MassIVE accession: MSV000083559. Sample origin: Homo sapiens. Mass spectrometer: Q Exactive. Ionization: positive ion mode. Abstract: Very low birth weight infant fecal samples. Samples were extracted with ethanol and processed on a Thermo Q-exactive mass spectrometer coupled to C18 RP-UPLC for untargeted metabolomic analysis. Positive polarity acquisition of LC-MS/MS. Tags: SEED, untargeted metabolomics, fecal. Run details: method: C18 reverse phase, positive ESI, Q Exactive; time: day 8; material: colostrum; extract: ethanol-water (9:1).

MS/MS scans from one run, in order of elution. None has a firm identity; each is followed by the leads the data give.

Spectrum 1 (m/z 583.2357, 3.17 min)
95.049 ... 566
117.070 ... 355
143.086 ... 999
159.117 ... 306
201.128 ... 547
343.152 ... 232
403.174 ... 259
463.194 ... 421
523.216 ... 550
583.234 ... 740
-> Precursor loses C2H4O2 to 523.216, C6H12O6 to 403.174. Fragments: 463.194 C22H32NaO9+, 201.128 C14H17O+, 143.086 C11H11+, 95.049 C6H7O+. Tentative composition C26H40NaO13+. Estimated probability 0.74.

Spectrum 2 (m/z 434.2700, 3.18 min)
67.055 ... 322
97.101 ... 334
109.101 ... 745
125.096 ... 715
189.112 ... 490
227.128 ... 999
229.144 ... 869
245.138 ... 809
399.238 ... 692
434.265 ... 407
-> By mass alone: 125.096 C8H13O+, 109.101 C8H13+, 97.101 C7H13+, 67.055 C5H7+.

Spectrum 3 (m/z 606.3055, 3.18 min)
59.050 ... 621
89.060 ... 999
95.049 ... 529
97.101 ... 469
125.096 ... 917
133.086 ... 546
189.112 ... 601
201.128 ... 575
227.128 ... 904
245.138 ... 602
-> By mass alone: 133.086 C6H13O3+, 125.096 C8H13O+, 95.049 C6H7O+, 89.060 C4H9O2+, 59.050 C3H7O+. Possible markers: 133.086 (polyethylene glycol unit), 89.060 (polyethylene glycol unit). Tentative formulas, best first: C35H44NO8+ 0.25; C28H49NO11P+ 0.15.

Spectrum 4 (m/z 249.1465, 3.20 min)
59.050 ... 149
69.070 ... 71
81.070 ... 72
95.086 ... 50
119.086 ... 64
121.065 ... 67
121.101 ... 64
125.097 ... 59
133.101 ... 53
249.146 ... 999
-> Ion C13H22NaO3+, likely [M+Na]+ of C13H22O3; structure open. This ion alone may not settle the call. Estimated probability 0.87.

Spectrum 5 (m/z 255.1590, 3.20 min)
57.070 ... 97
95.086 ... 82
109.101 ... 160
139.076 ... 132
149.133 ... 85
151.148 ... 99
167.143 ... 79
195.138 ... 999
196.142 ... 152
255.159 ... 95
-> Precursor loses C2H4O2 to 195.138, C6H10O4 to 109.101. Peaks explained: 195.138 C12H19O2+, 151.148 C11H19+, 149.133 C11H17+, 139.076 C8H11O2+, 109.101 C8H13+, 57.070 C4H9+. Ion C14H23O4+, likely [M+H]+ of C14H22O4; structure open. Estimated probability 0.88.

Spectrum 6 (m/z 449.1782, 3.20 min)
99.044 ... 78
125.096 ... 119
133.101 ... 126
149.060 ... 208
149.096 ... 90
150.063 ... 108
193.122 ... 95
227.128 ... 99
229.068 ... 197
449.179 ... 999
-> Main product ions: 229.068 C8H14NaO6+, 149.060 C9H9O2+, 133.101 C10H13+. Tentative composition C21H30NaO9+. Estimated probability 0.56.

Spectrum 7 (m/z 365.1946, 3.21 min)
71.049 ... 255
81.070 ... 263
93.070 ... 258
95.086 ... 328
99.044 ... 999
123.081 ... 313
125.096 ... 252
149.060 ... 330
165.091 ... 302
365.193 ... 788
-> Ion C18H30NaO6+, likely [M+Na]+ of C18H30O6; structure open. This scan alone may not settle the call. Estimated probability 0.83.

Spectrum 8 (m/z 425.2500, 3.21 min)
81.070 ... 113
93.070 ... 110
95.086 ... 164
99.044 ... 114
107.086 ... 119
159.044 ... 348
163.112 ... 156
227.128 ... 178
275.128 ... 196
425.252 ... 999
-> Tentative composition C21H38NaO7+. This scan alone may not settle the call. Estimated probability 0.74.

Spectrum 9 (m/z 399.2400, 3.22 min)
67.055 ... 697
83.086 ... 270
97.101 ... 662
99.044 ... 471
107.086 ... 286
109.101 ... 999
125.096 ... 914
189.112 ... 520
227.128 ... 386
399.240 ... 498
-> Fragment formulas: 125.096 C8H13O+, 109.101 C8H13+, 67.055 C5H7+. Ion C21H35O7+, likely [M+H]+ of C21H34O7; structure open. Estimated probability 0.87.

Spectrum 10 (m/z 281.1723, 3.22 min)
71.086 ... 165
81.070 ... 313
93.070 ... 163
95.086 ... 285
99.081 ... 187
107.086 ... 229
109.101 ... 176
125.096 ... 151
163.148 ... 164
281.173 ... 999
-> The ion is C14H26NaO4+. This scan alone may not settle the call. Estimated probability 0.92.
Structure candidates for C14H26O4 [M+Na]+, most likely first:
Tetradecanedioic acid, O=C(O)CCCCCCCCCCCCC(=O)O: 0.14
something else: 0.86

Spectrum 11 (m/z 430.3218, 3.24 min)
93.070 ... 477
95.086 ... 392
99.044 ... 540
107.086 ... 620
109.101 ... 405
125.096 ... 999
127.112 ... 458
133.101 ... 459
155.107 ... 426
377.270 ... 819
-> By mass alone: 133.101 C10H13+, 125.096 C8H13O+, 107.086 C8H11+, 99.044 C5H7O2+, 93.070 C7H9+.

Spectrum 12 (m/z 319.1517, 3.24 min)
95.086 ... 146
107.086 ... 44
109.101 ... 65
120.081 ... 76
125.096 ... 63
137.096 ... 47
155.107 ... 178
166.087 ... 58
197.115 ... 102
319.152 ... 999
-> By mass alone: 155.107 C9H15O2+, 125.096 C8H13O+, 120.081 C8H10N+, 109.101 C8H13+, 95.086 C7H11+. Possible markers: 120.081 (phenylalanine immonium).

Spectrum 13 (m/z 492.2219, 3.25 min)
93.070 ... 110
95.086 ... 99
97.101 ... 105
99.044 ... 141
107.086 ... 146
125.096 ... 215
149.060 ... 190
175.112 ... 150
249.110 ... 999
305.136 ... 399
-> Tentative composition C25H34NO9+. This scan alone may not settle the call.

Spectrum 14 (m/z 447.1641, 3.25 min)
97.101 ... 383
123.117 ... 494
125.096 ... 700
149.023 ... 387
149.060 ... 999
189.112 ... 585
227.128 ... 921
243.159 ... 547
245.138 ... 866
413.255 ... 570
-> By mass alone: 125.096 C8H13O+, 123.117 C9H15+, 97.101 C7H13+. Tentative formulas, best first: C23H27O9+ 0.39.

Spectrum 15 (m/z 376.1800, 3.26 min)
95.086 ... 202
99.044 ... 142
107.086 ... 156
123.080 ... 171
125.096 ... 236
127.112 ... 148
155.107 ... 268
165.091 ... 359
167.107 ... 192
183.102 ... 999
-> By mass alone: 155.107 C9H15O2+, 125.096 C8H13O+, 123.080 C8H11O+, 107.086 C8H11+, 95.086 C7H11+. Tentative formulas, best first: C17H30NO6S+ 0.34.

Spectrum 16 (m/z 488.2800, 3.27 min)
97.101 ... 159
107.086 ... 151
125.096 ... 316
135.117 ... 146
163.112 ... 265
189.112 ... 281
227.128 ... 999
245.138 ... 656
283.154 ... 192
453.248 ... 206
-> By mass alone: 163.112 C11H15O+, 135.117 C10H15+, 125.096 C8H13O+, 107.086 C8H11+, 97.101 C7H13+.

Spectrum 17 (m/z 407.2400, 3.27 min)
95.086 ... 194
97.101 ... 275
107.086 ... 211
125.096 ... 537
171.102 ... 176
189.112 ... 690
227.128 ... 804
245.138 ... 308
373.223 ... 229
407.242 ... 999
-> By mass alone: 171.102 C9H15O3+, 125.096 C8H13O+, 107.086 C8H11+, 97.101 C7H13+, 95.086 C7H11+. Tentative formulas, best first: C18H35N2O8+ 0.11.

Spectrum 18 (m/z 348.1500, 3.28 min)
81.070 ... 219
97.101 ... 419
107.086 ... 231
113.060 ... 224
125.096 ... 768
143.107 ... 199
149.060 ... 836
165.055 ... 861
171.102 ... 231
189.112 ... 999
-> By mass alone: 125.096 C8H13O+, 113.060 C6H9O2+, 107.086 C8H11+, 97.101 C7H13+, 81.070 C6H9+.

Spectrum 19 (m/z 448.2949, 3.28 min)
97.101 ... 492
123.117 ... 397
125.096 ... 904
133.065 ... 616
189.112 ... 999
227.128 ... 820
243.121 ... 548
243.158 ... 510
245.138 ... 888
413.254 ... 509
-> By mass alone: 125.096 C8H13O+, 123.117 C9H15+, 97.101 C7H13+.

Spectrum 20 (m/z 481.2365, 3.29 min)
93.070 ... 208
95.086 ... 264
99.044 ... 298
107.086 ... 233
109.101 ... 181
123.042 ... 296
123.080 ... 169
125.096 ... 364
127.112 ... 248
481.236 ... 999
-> By mass alone: 127.112 C8H15O+, 125.096 C8H13O+, 107.086 C8H11+, 99.044 C5H7O2+, 95.086 C7H11+.

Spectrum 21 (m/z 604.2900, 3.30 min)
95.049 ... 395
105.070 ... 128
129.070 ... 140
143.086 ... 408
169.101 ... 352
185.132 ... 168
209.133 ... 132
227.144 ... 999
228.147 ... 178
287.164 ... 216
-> By mass alone: 169.101 C13H13+, 143.086 C11H11+, 129.070 C10H9+, 105.070 C8H9+, 95.049 C6H7O+. Tentative formulas, best first: C35H42NO8+ 0.24.

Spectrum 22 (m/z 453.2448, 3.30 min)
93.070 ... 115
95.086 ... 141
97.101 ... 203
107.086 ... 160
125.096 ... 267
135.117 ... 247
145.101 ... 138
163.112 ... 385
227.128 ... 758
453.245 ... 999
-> Tentative composition C22H38NaO8+. This ion alone may not settle the call. Estimated probability 0.80.

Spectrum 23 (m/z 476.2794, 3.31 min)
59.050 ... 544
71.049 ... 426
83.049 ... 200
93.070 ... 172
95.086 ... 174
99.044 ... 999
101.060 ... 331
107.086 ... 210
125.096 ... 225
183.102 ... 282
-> Tentative formulas, best first: C30H38NO4+ 0.80. The first would be C30H37NO4 as [M+H]+. If C30H38NO4+: assigned ions: 99.044 C5H7O2+, 71.049 C4H7O+, 59.050 C3H7O+.

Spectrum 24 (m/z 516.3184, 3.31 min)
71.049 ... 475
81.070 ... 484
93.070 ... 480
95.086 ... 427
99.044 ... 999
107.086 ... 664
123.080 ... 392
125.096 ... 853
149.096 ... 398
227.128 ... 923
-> Peaks explained: 227.128 C12H19O4+, 125.096 C8H13O+, 107.086 C8H11+, 99.044 C5H7O2+. Tentative composition C26H46NO9+. Estimated probability 0.51.
Structure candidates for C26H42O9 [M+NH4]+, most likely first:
Pseudomonic acid D, CC(=CC(=O)OCCCCC=CCCC(=O)O)CC1OCC(CC2OC2C(C)C(C)O)C(O)C1O: 0.43
something else: 0.57

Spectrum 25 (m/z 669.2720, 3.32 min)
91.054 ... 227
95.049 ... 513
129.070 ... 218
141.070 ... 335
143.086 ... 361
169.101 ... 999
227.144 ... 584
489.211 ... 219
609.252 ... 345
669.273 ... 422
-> Precursor loses C2H4O2 to 609.252, C6H12O6 to 489.211. Ion C30H46NaO15+, likely [M+Na]+ of C30H46O15; structure open. This ion alone may not settle the call. Estimated probability 0.86.

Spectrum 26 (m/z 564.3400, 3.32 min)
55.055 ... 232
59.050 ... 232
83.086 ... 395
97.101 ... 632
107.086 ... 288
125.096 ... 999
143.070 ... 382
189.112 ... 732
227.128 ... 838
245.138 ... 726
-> Peaks explained: 245.138 C12H21O5+, 227.128 C12H19O4+, 189.112 C9H17O4+, 125.096 C8H13O+, 97.101 C7H13+, 83.086 C6H11+. Tentative composition C27H50NO11+.

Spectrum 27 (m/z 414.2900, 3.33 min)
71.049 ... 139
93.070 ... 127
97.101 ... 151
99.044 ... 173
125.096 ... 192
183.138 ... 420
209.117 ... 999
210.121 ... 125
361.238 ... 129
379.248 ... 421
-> By mass alone: 125.096 C8H13O+, 99.044 C5H7O2+, 97.101 C7H13+, 93.070 C7H9+, 71.049 C4H7O+.

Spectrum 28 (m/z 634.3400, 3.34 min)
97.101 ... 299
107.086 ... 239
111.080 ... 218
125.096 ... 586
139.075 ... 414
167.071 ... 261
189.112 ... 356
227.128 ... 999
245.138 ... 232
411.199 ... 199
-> Assigned ions: 227.128 C12H19O4+, 125.096 C8H13O+. Tentative composition C30H52NO13+. Estimated probability 0.69.

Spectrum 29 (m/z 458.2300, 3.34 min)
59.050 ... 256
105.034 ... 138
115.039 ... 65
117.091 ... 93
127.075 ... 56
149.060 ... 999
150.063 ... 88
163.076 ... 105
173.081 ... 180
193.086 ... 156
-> By mass alone: 127.075 C7H11O2+, 117.091 C6H13O2+, 115.039 C5H7O3+, 59.050 C3H7O+.

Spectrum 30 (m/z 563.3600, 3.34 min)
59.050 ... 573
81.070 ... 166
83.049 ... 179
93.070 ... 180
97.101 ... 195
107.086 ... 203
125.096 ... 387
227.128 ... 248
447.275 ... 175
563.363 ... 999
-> By mass alone: 125.096 C8H13O+, 107.086 C8H11+, 97.101 C7H13+, 93.070 C7H9+, 59.050 C3H7O+. Tentative formulas, best first: C32H51O8+ 0.25.

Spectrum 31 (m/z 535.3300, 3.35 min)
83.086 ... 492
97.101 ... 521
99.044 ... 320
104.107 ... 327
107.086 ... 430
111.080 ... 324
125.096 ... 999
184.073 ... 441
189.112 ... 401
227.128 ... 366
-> By mass alone: 125.096 C8H13O+, 107.086 C8H11+, 104.107 C5H14NO+, 97.101 C7H13+, 83.086 C6H11+. Possible markers: 104.107 (choline).

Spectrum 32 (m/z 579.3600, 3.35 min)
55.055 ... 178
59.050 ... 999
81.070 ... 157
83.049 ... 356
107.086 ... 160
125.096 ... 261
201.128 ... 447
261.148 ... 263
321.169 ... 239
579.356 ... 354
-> By mass alone: 125.096 C8H13O+, 107.086 C8H11+, 83.049 C5H7O+, 59.050 C3H7O+, 55.055 C4H7+.

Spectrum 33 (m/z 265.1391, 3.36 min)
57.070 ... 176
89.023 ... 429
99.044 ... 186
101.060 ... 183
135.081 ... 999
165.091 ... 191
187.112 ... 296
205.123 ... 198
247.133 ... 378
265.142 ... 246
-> By mass alone: 101.060 C5H9O2+, 99.044 C5H7O2+, 89.023 C3H5O3+, 57.070 C4H9+.

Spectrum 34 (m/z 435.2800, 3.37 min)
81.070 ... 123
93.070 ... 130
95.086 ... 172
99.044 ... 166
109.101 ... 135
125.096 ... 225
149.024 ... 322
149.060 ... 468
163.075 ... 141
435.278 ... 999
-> By mass alone: 125.096 C8H13O+, 109.101 C8H13+, 99.044 C5H7O2+, 95.086 C7H11+, 93.070 C7H9+.
